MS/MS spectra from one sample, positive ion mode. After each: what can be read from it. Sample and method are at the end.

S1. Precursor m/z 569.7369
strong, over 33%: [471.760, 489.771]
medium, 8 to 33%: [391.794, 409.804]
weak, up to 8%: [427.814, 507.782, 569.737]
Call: Reads as inorganic or metal-containing ion. Estimated probability 0.80. RT 0.4 min.

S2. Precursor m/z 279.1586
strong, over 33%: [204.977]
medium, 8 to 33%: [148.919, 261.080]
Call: Ion formula probably C16H23O4+. A better scan would help confirm this. Much of the strong signal is not assigned to this ion. RT 0.5 min.

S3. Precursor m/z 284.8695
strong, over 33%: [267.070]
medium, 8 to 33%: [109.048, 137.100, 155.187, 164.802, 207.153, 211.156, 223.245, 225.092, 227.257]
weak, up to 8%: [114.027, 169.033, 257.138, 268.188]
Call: Reads as inorganic or metal-containing ion. A better scan would help confirm this. Estimated probability 0.78. RT 0.8 min.

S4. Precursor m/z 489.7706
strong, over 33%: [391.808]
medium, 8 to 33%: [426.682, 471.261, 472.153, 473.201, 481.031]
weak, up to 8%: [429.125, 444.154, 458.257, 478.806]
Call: Reads as inorganic or metal-containing ion. A better scan would help confirm this. Estimated probability 0.78. RT 0.9 min.

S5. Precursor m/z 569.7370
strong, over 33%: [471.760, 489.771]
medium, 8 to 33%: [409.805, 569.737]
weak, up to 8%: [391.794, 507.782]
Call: Reads as inorganic or metal-containing ion. Estimated probability 0.80. RT 1.2 min.

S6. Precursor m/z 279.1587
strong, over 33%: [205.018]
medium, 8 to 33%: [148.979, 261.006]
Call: Ion formula probably C16H23O4+. A better scan would help confirm this. Much of the strong signal is not assigned to this ion. RT 1.5 min.

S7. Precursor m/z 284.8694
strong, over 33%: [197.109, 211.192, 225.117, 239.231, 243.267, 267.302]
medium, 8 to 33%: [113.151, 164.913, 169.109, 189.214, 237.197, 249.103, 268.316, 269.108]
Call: Reads as inorganic or metal-containing ion. A better scan would help confirm this. Estimated probability 0.78. RT 1.6 min.

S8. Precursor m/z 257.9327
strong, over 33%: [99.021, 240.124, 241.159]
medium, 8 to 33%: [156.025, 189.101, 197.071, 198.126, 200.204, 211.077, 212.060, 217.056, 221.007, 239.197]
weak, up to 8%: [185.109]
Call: Reads as inorganic or metal-containing ion. A better scan would help confirm this. Estimated probability 0.78. RT 1.7 min.

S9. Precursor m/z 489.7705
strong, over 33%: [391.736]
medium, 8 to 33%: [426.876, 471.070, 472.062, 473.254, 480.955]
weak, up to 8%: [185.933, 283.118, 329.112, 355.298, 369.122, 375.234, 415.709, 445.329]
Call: Reads as inorganic or metal-containing ion. A better scan would help confirm this. Estimated probability 0.78. RT 1.7 min.

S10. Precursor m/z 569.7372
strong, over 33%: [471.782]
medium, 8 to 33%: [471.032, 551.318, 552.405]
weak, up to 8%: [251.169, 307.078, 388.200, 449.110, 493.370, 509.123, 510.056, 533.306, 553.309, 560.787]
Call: Reads as inorganic or metal-containing ion. A better scan would help confirm this. Estimated probability 0.77. RT 1.8 min.

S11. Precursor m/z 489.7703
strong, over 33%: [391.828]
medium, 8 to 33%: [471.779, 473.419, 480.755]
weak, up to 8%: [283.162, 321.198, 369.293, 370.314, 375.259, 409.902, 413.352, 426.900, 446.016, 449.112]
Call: Reads as inorganic or metal-containing ion. A better scan would help confirm this. Estimated probability 0.78. RT 2.1 min.

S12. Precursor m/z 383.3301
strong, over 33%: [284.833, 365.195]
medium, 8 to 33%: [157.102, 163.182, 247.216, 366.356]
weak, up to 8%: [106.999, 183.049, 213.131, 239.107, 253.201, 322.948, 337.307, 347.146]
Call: Ion formula probably C27H43O+. A better scan would help confirm this. Much of the strong signal is not assigned to this ion. RT 2.1 min.

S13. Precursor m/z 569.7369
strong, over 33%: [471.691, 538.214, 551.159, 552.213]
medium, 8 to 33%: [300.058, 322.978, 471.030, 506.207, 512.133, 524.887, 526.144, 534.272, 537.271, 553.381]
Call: Reads as inorganic or metal-containing ion. A better scan would help confirm this. Estimated probability 0.75. RT 2.2 min.

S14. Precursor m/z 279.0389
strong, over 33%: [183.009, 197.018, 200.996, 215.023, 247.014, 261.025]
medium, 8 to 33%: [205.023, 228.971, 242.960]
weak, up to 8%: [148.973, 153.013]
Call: Ion formula probably C8H17KO6P+. Another ion of the same compound would help confirm this. RT 2.3 min.

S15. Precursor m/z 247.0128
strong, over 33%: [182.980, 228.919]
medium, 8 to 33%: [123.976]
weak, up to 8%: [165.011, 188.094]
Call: Reads as inorganic or metal-containing ion. Estimated probability 0.65. RT 2.3 min.

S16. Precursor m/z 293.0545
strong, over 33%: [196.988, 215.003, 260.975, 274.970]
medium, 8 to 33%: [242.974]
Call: Reads as inorganic or metal-containing ion. Estimated probability 0.80. RT 2.3 min.

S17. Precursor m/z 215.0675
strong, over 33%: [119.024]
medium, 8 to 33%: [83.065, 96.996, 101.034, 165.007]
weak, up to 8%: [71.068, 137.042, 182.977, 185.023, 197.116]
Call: Unknown. RT 2.4 min.

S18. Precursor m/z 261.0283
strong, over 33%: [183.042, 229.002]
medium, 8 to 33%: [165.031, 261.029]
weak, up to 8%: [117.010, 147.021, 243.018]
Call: Reads as metal adduct ion. Estimated probability 0.72. RT 2.5 min.

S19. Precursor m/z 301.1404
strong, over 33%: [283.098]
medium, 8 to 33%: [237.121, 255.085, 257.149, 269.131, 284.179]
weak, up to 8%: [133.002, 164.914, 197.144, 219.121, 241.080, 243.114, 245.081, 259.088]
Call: Ion formula probably C16H22NaO4+. Another ion of the same compound would help confirm this. RT 2.6 min.

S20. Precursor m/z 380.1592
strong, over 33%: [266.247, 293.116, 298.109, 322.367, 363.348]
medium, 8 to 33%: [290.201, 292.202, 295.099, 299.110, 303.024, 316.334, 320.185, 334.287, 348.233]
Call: Ion formula probably C21H22N3O4+. Much of the strong signal is not assigned to this ion. RT 2.6 min.

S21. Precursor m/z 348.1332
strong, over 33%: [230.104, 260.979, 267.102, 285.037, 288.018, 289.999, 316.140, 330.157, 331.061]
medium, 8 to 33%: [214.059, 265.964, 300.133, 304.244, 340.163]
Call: Ion formula probably C20H18N3O3+. Much of the strong signal is not assigned to this ion. RT 2.6 min.

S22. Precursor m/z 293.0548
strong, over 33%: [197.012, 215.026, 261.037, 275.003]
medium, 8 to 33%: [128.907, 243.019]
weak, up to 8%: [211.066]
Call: Reads as inorganic or metal-containing ion. A better scan would help confirm this. Estimated probability 0.78. RT 2.7 min.

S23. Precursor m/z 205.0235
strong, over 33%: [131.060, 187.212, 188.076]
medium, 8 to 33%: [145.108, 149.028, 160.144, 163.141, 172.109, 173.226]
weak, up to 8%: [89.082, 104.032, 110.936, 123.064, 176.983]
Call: Unknown. RT 2.7 min.

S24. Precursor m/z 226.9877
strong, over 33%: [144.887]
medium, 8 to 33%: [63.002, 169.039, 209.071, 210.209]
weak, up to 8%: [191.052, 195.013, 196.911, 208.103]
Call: Reads as inorganic or metal-containing ion. A better scan would help confirm this. Estimated probability 0.78. RT 2.7 min.

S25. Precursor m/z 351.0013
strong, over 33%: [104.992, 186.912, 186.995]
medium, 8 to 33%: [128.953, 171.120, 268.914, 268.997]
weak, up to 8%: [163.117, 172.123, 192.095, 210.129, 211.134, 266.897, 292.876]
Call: Probably not a sample metabolite as such: salt cluster ion, C8H12O8Na5+. A better scan would help confirm this. Estimated probability 0.90. RT 2.8 min.

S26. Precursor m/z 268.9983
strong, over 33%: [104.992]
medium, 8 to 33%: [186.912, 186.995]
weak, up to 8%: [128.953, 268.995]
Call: Probably not a sample metabolite as such: salt cluster ion, C6H9O6Na4+. Estimated probability 0.97. RT 2.8 min.

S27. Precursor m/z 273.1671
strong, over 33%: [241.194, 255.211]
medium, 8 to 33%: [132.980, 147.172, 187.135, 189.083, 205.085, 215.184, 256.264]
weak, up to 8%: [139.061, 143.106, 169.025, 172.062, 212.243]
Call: Fragments with one fitting formula: 139.061 C5H7N4O+. RT 2.9 min.

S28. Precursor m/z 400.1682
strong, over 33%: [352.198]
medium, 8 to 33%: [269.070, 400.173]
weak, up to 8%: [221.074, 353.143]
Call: Ion formula probably C21H26N3O3S+. Much of the strong signal is not assigned to this ion. RT 2.9 min.

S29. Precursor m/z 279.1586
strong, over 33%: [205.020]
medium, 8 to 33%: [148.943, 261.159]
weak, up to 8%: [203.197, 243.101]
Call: Ion formula probably C16H23O4+. A better scan would help confirm this. Much of the strong signal is not assigned to this ion. RT 2.9 min.

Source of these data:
Mass spectrometer: LTQ Velos ETD
Study design: Plasma lipidomics (LC-MS/MS) of people in a rare undiagnosed disease network, their relatives and a reference population without known metabolic disease. The design supports comparing patient and family samples against reference individuals, with blanks and NIST plasma QCs monitoring data quality.
This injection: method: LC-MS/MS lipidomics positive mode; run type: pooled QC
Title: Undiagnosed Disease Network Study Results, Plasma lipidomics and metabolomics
